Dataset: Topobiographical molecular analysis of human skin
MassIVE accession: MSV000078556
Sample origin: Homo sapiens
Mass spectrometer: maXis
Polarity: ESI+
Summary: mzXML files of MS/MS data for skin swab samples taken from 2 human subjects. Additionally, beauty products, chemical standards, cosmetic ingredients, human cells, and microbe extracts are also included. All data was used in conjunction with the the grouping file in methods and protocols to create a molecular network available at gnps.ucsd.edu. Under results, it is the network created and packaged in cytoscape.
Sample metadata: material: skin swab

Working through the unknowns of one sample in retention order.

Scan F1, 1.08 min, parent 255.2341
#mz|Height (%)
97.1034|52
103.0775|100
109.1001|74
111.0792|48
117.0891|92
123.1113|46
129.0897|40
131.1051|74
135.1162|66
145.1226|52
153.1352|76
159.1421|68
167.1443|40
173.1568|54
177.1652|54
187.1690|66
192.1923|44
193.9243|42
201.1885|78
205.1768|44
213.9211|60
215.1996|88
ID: Best ion formula, uncertain: C16H31O2+. This scan alone may not settle the call.

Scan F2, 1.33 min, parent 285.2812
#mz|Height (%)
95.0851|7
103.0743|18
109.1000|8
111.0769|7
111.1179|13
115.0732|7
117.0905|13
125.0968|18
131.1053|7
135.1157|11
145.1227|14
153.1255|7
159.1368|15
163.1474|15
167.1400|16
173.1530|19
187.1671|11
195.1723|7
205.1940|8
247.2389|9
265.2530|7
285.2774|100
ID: [M+H]+ of C18H36O2; a weak lead is Methyl heptadecanoate, CCCCCCCCCCCCCCCCC(=O)OC or something close to it.
Annotated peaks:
- m/z 95.0851 C7H11+ loss of C11H26O2
- m/z 103.0743 C5H11O2+ loss of C13H26
- m/z 109.1000 C8H13+ loss of C10H24O2
- m/z 111.1179 C8H15+ loss of C10H22O2
- m/z 115.0732 C6H11O2+ loss of C12H26
- m/z 117.0905 C6H13O2+ loss of C12H24
- m/z 125.0968 C8H13O+ loss of C10H24O
- m/z 131.1053 C7H15O2+ loss of C11H22
- m/z 135.1157 C10H15+ loss of C8H22O2
- m/z 145.1227 C8H17O2+ loss of C10H20
- m/z 153.1255 C10H17O+ loss of C8H20O
- m/z 159.1368 C9H19O2+ loss of C9H18
- m/z 187.1671 C11H23O2+ loss of C7H14
- m/z 205.1940 C15H25+ loss of C3H12O2
- m/z 285.2774 C18H37O2+ precursor

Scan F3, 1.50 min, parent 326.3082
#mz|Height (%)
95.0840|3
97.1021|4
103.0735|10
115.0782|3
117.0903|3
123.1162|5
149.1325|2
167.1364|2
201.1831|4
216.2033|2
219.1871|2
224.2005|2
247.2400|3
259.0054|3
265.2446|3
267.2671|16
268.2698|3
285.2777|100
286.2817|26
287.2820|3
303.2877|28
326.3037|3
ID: Best ion formula, uncertain: C20H40NO2+.
Annotated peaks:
- m/z 97.1021 C7H13+
- m/z 103.0735 C5H11O2+
- m/z 123.1162 C9H15+
- m/z 267.2671 C18H35O+ loss of C2H5NO
- m/z 285.2777 C18H37O2+ loss of C2H3N
- m/z 326.3037 C20H40NO2+ precursor

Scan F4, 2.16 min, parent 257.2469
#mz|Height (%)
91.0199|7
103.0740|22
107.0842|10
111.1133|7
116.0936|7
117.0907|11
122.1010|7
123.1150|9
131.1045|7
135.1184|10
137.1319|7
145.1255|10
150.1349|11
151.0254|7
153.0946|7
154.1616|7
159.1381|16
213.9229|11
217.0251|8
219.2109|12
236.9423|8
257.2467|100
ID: Composition C16H33O2+; not identified further.

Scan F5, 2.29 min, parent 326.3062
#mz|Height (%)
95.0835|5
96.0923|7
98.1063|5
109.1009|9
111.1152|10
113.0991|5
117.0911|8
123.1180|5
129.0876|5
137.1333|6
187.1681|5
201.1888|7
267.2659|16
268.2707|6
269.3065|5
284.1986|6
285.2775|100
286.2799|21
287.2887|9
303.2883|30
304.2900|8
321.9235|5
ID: Best ion formula, uncertain: C20H40NO2+.
Annotated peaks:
- m/z 95.0835 C7H11+
- m/z 109.1009 C8H13+
- m/z 111.1152 C8H15+
- m/z 117.0911 C6H13O2+
- m/z 123.1180 C9H15+
- m/z 137.1333 C10H17+ loss of C10H23NO2
- m/z 187.1681 C11H23O2+ loss of C9H17N
- m/z 267.2659 C18H35O+ loss of C2H5NO
- m/z 285.2775 C18H37O2+ loss of C2H3N

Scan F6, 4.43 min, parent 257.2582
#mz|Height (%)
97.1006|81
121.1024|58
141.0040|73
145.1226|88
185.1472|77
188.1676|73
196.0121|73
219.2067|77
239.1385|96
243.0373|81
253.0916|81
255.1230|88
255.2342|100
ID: Composition C15H33N2O+; not identified further. This scan alone may not settle the call.

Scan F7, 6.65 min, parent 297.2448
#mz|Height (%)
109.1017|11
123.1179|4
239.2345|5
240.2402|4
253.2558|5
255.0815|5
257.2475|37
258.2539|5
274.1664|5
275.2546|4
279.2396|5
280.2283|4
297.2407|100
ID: Best ion formula, uncertain: C18H33O3+. This scan alone may not settle the call.
Annotated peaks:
- m/z 109.1017 C8H13+ loss of C10H20O3
- m/z 123.1179 C9H15+ loss of C9H18O3
- m/z 239.2345 C16H31O+ loss of C2H2O2
- m/z 297.2407 C18H33O3+ precursor

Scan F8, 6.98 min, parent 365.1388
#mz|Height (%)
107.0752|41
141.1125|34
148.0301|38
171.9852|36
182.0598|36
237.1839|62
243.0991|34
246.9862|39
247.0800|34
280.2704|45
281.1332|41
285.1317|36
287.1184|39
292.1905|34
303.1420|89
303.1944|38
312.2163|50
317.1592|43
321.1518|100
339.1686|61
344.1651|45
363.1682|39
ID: Best ion formula, uncertain: C20H22NaO5+. This ion alone may not settle the call.

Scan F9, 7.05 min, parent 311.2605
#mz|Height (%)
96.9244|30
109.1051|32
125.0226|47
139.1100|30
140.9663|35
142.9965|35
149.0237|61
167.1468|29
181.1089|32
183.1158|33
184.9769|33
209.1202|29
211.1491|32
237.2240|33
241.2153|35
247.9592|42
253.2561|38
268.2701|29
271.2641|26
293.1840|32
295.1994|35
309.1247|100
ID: Best ion formula, uncertain: C19H35O3+. This scan alone may not settle the call.

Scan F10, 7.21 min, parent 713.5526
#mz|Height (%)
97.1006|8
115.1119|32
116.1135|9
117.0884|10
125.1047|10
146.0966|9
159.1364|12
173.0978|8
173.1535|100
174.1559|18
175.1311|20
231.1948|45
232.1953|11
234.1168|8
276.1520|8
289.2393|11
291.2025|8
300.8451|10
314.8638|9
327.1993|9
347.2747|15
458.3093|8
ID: Best ion formula, uncertain: C36H77N2O11+. This ion alone may not settle the call.
Annotated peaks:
- m/z 97.1006 C7H13+
- m/z 115.1119 C7H15O+
- m/z 117.0884 C6H13O2+
- m/z 125.1047 C7H13N2+
- m/z 146.0966 C10H12N+
- m/z 159.1364 C9H19O2+
- m/z 175.1311 C9H19O3+
- m/z 231.1948 C13H27O3+
- m/z 327.1993 C14H31O8+

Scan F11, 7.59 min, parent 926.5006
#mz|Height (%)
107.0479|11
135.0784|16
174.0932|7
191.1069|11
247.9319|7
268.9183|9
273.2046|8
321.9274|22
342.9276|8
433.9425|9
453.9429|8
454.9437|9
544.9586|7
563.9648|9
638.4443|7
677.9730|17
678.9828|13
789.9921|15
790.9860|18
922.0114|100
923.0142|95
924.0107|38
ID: Best ion formula, uncertain: C47H76NO17+. This scan alone may not settle the call. Some main peaks are unassigned, so the spectrum may be mixed.

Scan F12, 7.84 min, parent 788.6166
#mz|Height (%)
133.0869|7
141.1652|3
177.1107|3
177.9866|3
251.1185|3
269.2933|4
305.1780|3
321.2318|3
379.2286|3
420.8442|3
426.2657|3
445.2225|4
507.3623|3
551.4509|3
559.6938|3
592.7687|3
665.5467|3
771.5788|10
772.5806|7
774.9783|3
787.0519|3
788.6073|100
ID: Best ion formula, uncertain: C40H86NO13+. This scan alone may not settle the call.
Annotated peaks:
- m/z 133.0869 C6H13O3+
- m/z 177.1107 C8H17O4+
- m/z 551.4509 C30H63O8+
- m/z 665.5467 C37H77O9+ loss of C3H9NO4
- m/z 771.5788 C40H83O13+ loss of NH3
- m/z 772.5806 C39H82NO13+ loss of CH4
- m/z 788.6073 C40H86NO13+ precursor

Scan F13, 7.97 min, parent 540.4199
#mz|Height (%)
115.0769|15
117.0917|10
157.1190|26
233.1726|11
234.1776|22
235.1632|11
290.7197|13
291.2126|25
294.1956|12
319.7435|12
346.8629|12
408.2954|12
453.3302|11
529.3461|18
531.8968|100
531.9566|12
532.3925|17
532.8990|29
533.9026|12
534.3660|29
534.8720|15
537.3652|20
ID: Best ion formula, uncertain: C29H59NNaO6+. This ion alone may not settle the call. Some main peaks are unassigned, so the spectrum may be mixed.

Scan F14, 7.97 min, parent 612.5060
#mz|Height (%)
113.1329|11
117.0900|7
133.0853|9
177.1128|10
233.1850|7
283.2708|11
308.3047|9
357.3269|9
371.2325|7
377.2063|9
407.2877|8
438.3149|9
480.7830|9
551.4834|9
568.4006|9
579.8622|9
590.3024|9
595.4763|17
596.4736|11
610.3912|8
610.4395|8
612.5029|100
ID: Best ion formula, uncertain: C32H70NO9+.

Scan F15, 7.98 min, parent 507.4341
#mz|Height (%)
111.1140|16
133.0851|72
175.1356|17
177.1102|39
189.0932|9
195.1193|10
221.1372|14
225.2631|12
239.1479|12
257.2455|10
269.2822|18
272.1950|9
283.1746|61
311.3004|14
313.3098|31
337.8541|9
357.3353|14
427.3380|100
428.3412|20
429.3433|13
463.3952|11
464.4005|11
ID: Best ion formula, uncertain: C27H59N2O6+. This ion alone may not settle the call.

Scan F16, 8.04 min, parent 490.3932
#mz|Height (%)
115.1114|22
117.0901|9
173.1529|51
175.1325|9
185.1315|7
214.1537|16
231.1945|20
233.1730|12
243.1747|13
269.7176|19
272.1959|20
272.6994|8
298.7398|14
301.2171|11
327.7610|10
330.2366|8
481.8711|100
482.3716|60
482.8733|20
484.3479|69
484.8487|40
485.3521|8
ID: Best ion formula, uncertain: C30H52NO4+. This scan alone may not settle the call. Some main peaks are unassigned, so the spectrum may be mixed.

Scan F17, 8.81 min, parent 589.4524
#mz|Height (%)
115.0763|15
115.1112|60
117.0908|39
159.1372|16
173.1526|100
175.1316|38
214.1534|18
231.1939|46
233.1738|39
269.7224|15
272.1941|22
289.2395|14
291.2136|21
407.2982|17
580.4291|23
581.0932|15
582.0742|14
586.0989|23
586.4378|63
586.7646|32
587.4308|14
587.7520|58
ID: Best ion formula, uncertain: C32H62NO8+. The selected precursor is its M+1 isotope peak.

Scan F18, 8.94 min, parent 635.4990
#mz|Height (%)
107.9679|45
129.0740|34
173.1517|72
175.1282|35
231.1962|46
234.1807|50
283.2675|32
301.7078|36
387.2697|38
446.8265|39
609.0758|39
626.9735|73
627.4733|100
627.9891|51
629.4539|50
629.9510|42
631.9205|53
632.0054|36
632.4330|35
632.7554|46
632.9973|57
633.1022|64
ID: Best ion formula, uncertain: C37H67N2O6+. This ion alone may not settle the call.

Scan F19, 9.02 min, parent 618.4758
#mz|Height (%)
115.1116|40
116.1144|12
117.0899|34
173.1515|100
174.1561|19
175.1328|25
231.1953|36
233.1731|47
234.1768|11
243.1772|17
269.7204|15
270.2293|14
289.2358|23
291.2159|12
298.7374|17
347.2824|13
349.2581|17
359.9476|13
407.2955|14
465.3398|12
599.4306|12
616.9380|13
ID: Best ion formula, uncertain: C34H66NO8+. The selected precursor is its M+2 isotope peak.

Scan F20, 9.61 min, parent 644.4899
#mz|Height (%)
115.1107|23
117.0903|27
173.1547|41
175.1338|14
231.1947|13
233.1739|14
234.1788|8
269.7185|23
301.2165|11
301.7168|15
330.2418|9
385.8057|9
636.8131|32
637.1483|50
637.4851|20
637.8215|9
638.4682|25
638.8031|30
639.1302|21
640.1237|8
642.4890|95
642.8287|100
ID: Best ion formula, uncertain: C36H68NO8+. The selected precursor is its M+2 isotope peak.

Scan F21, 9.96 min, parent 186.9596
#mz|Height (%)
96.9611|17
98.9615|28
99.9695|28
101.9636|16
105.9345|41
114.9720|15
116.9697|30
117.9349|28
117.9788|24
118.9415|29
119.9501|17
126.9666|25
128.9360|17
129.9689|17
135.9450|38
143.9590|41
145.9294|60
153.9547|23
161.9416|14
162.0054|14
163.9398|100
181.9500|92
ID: Likely inorganic or metal-containing ion.
